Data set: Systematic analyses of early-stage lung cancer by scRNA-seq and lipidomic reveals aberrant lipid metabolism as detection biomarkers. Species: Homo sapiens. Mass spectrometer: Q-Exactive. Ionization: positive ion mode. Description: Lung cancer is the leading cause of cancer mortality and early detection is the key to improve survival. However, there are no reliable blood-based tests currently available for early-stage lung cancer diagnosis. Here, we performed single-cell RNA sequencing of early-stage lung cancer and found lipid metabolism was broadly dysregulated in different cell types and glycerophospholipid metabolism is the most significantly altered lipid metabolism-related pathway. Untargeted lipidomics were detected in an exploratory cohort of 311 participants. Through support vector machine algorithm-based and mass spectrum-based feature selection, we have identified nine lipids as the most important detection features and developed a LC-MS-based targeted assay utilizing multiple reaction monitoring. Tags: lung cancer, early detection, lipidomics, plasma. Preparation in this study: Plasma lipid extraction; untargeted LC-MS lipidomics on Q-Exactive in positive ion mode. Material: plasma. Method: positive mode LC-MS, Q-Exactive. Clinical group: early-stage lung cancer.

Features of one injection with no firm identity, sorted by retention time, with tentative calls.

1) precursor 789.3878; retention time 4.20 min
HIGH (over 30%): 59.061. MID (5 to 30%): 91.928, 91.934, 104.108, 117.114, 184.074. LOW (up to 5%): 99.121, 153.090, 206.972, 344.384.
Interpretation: Fragments with one fitting formula: 117.114 C4H13N4+, 104.108 C5H14NO+, 59.061 C2H7N2+. No formula scored well. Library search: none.

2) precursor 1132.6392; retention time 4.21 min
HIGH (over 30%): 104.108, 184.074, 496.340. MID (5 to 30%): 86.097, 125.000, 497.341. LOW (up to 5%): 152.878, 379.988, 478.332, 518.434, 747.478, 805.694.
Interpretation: Fragments with one fitting formula: 104.108 C5H14NO+, 86.097 C5H12N+. No formula scored well. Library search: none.

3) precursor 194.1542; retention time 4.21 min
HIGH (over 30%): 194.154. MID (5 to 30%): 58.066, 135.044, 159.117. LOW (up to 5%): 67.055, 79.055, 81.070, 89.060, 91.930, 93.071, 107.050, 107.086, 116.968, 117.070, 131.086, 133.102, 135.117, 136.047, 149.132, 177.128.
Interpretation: Ion C12H20NO+, likely [M+H]+ of C12H19NO; structure open.

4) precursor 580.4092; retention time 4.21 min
HIGH (over 30%): 104.108 [C5H14NO+], 184.074, 522.357 [C26H53NO7P+ (C2H6N2 lost)]. MID (5 to 30%): 60.082 [C3H10N+], 86.097 [C5H12N+], 125.000 [C2H6O4P+], 337.024, 469.117, 523.360, 525.180. LOW (up to 5%): 57.071, 58.040, 59.061, 71.073, 83.050, 91.928, 91.934, 141.069, 147.117 [C11H15+], 185.076, 198.969, 244.998, 328.264, 393.091, 504.345, 522.424.
Interpretation: Tentative composition C28H59N3O7P+.

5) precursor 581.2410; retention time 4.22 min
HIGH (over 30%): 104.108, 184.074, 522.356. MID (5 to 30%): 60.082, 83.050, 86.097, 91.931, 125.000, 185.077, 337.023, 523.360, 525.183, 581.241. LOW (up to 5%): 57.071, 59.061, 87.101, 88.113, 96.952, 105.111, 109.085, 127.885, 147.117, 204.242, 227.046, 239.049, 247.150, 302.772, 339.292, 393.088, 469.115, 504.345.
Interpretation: Mass differences fit C4H8 to 525.183. Fragments with one fitting formula: 104.108 C5H14NO+, 86.097 C5H12N+, 83.050 C5H7O+, 60.082 C3H10N+. No formula scored well. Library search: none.

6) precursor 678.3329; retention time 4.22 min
HIGH (over 30%): 337.024, 525.181 [C25H35O8P2+], 581.244 [C29H43O8P2+ (C6H11N lost)], 637.306 [C33H51O8P2+ (C2H3N lost)]. MID (5 to 30%): 57.071 [C4H9+], 83.050 [C5H7O+], 147.117 [C11H15+], 239.047, 393.087 [C15H23O8P2+], 469.119 [C21H27O8P2+], 526.185, 582.247, 638.310. LOW (up to 5%): 91.055 [C7H7+], 105.070, 119.086, 133.101, 141.070 [C11H9+], 151.016, 159.081, 161.132, 163.016, 169.076, 175.015 [C6H8O4P+], 189.164, 227.047 [C10H12O4P+], 260.992, 295.109, 338.028, 394.090, 413.056, 470.122.
Interpretation: Tentative composition C35H54NO8P2+. Another ion of the same compound would help confirm this.

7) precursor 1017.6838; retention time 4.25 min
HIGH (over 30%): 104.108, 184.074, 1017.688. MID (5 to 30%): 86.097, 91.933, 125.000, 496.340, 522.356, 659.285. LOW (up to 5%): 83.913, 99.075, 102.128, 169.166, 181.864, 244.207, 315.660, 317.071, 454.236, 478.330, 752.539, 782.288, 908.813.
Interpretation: Fragments with one fitting formula: 104.108 C5H14NO+, 86.097 C5H12N+. No formula scored well. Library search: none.

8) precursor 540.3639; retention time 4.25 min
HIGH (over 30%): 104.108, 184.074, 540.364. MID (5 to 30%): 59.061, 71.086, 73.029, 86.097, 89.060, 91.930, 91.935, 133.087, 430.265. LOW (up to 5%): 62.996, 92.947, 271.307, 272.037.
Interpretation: Fragments with one fitting formula: 133.087 C6H13O3+, 104.108 C5H14NO+, 89.060 C4H9O2+, 86.097 C5H12N+, 73.029 C3H5O2+, 71.086 C5H11+, 59.061 C2H7N2+. No formula scored well. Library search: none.

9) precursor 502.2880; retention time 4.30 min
HIGH (over 30%): 59.061, 88.113 [C5H14N+], 459.249 [C21H41NaO7P+ (C2H5N lost)], 502.290 [precursor]. MID (5 to 30%): 57.071 [C4H9+], 71.086 [C5H11+], 83.086 [C6H11+], 87.000, 91.934, 95.086 [C7H11+], 119.086 [C9H11+], 120.967, 133.102 [C10H13+], 195.003 [C3H9NaO6P+], 339.290, 343.389, 383.274 [C22H40O3P+], 413.340, 441.237 [C21H39NaO6P+ (C2H7NO lost)].
Interpretation: A weak lead: LPE 18:1, C23H46NO7P, [M+Na]+. Another ion of the same compound would help confirm this.

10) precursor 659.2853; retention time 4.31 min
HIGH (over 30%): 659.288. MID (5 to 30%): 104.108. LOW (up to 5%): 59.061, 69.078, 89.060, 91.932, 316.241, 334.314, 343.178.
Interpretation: Tentative composition C33H50NaO8P2+. Another ion of the same compound would help confirm this.

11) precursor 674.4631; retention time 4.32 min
HIGH (over 30%): 107.050 [C7H7O+ hydroxybenzyl], 163.112 [C11H15O+], 267.123 [C14H19O5+], 323.186 [C18H27O5+], 489.250 [C27H37O8+], 527.302, 545.312 [C31H45O8+]. MID (5 to 30%): 71.050 [C4H7O+], 83.050 [C5H7O+], 101.060 [C5H9O2+], 149.060 [C9H9O2+], 161.081 [C7H13O4+], 219.175 [C15H23O+ (piece *Cc1cc(C(C)(C)C)c(O)c(C(C)(C)C)c1)], 268.126, 324.188, 415.175, 433.187 [C23H29O8+], 471.238, 528.305, 546.316. LOW (up to 5%): 57.071, 59.061, 91.933, 104.107, 159.081 [C11H11O+], 164.115, 205.123 [C13H17O2+], 220.177, 379.249, 380.253, 416.179, 472.242, 490.254, 583.364, 601.373, 615.209.
Interpretation: Likely CC(C)(C)c1cc(CCC(=O)OCC(CO)(CO)COC(=O)CCc2cc(C(C)(C)C)c(O)c(C(C)(C)C)c2)cc(C(C)(C)C)c1O (C39H60O8, [M+NH4]+).
Chance of each structure for C39H60O8 [M+NH4]+: CC(C)(C)c1cc(CCC(=O)OCC(CO)(CO)COC(=O)CCc2cc(C(C)(C)C)c(O)c(C(C)(C)C)c2)cc(C(C)(C)C)c1O, p=76% | something else, p=24%

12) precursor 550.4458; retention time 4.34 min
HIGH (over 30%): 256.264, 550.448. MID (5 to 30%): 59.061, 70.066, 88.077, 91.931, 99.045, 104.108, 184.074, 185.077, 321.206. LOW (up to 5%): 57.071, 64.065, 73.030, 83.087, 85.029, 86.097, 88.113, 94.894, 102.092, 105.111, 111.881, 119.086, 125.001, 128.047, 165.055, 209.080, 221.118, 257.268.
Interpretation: Ranked ion formulas (unconfirmed): C33H60NO5+, score 0.58. Assuming C33H60NO5+: assigned ions: 321.206 C19H29O4+, 256.264 C16H34NO+, 119.086 C9H11+, 99.045 C5H7O2+, 85.029 C4H5O2+. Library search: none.

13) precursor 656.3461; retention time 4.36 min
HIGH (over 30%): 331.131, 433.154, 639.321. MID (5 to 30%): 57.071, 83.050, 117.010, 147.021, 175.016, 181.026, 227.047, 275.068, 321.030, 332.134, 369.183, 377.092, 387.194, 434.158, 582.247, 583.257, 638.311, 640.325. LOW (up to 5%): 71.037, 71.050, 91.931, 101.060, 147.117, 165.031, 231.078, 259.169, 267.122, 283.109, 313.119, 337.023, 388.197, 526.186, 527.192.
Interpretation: Mass differences fit NH3 to 639.321. Fragments with one fitting formula: 83.050 C5H7O+, 57.071 C4H9+. No formula scored well. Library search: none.

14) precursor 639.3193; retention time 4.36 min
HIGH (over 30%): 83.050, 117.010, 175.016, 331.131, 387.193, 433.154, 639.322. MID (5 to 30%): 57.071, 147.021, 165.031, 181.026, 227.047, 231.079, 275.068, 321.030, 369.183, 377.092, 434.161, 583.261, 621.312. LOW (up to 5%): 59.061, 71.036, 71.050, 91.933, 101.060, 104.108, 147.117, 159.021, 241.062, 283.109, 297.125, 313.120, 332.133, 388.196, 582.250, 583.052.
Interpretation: Mass differences fit C4H8 to 583.261. Fragments with one fitting formula: 83.050 C5H7O+, 57.071 C4H9+. Ranked ion formulas (unconfirmed): C37H43N4O6+, score 0.12. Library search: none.

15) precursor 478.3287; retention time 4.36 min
HIGH (over 30%): 86.097 [C5H12N+], 478.330 [precursor]. MID (5 to 30%): 59.061, 71.074, 71.086 [C5H11+], 88.113 [C5H14N+], 91.932, 125.000 [C2H6O4P+], 163.016 [C5H8O4P+], 184.073 [C5H15NO4P+], 419.255 [C21H40O6P+ (C3H9N lost)]. LOW (up to 5%): 57.071 [C4H9+], 65.039, 69.071, 81.071, 83.086, 85.102 [C6H13+], 95.086 [C7H11+], 98.985, 102.128, 109.102, 137.000, 181.026 [C5H10O5P+], 189.116, 291.186, 387.030, 396.826.
Interpretation: Probably LPC 16:0, C24H50NO7P, as [M+H-H2O]+.
